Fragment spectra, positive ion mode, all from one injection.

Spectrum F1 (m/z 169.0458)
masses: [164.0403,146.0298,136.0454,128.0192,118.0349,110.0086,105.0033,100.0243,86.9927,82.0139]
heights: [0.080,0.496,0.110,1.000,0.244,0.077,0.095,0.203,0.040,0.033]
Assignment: Reads as magnesium adduct ion (MgC5H9N2O3+). Confidence 0.93. Retention time: 0.5 min.

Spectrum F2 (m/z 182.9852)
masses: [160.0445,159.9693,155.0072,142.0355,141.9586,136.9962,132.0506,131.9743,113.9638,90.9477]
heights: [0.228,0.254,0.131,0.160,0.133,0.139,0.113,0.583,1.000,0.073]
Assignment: Reads as inorganic or metal-containing ion. A better scan would help confirm this. Confidence 0.78. Retention time: 0.6 min.

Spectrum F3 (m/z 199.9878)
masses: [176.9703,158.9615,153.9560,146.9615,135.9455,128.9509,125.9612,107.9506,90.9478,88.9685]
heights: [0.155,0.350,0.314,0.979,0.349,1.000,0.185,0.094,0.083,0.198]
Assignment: Reads as inorganic or metal-containing ion. Confidence 0.80. Retention time: 0.5 min.

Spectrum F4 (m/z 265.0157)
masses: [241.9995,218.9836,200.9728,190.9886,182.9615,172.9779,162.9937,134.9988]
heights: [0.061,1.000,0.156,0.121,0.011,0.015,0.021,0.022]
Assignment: Reads as metal adduct ion. Confidence 0.66. Retention time: 0.6 min.

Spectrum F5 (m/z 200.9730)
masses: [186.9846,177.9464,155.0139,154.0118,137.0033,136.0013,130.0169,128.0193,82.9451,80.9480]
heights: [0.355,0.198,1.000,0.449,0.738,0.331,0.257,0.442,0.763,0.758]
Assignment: Reads as inorganic or metal-containing ion. A better scan would help confirm this. Confidence 0.78. Retention time: 0.6 min.

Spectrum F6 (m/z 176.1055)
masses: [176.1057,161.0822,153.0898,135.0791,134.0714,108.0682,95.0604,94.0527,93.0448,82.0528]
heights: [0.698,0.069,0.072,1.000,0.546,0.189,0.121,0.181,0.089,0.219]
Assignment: Low-mass fragments fit 161.0822 C8H9N4+, 134.0714 C7H8N3+. Retention time: 0.5 min.

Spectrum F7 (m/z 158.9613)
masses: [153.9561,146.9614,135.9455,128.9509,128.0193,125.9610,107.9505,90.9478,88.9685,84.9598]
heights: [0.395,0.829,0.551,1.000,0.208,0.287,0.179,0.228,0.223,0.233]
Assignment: Reads as inorganic or metal-containing ion. Confidence 0.80. Retention time: 0.5 min.

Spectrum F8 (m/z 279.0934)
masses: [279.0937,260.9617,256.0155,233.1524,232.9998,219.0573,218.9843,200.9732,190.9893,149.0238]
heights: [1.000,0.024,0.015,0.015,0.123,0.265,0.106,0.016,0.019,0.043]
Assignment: Reads as calcium adduct ion (CaC10H23O4S+). Confidence 0.52. Retention time: 0.5 min.

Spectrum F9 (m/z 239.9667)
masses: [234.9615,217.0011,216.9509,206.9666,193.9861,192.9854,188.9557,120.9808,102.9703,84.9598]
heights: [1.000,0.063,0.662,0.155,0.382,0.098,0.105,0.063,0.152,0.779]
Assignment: Reads as inorganic or metal-containing ion. Confidence 0.80. Retention time: 0.6 min.

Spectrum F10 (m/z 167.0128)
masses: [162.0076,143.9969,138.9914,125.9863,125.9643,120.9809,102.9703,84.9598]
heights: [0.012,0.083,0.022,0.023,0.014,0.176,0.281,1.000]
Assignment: Reads as inorganic or metal-containing ion. Confidence 0.80. Retention time: 0.5 min.

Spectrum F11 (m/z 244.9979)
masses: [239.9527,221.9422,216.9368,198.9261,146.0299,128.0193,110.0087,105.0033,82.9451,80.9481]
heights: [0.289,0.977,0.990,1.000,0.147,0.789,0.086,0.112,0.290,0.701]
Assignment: Reads as inorganic or metal-containing ion. Confidence 0.80. Retention time: 0.6 min.

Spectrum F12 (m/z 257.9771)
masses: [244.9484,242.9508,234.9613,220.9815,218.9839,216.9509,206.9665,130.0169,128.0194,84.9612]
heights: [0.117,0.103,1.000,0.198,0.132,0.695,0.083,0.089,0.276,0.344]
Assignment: Reads as inorganic or metal-containing ion. Confidence 0.80. Retention time: 0.6 min.

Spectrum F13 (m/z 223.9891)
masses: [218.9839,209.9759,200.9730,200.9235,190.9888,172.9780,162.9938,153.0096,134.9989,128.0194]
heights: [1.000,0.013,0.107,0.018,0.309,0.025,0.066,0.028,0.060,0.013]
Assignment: Reads as metal adduct ion. Confidence 0.58. Retention time: 0.6 min.

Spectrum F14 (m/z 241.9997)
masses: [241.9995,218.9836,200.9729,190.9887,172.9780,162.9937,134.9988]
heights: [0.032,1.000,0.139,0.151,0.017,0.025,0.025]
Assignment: Reads as inorganic or metal-containing ion. Confidence 0.80. Retention time: 0.6 min.

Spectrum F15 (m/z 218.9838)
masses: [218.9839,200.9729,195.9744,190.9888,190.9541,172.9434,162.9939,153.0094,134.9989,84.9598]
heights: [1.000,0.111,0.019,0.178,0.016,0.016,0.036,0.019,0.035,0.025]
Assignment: Reads as inorganic or metal-containing ion. Confidence 0.80. Retention time: 0.6 min.

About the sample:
Source given for the study: environmental samples
MS platform: Q Exactive
Material: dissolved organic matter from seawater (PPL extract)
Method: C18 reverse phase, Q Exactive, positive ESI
Extract: solid phase extraction (PPL), methanol
Study: Lab ETNP 2017 and 2018
Keywords: DOM, marine metabolomes
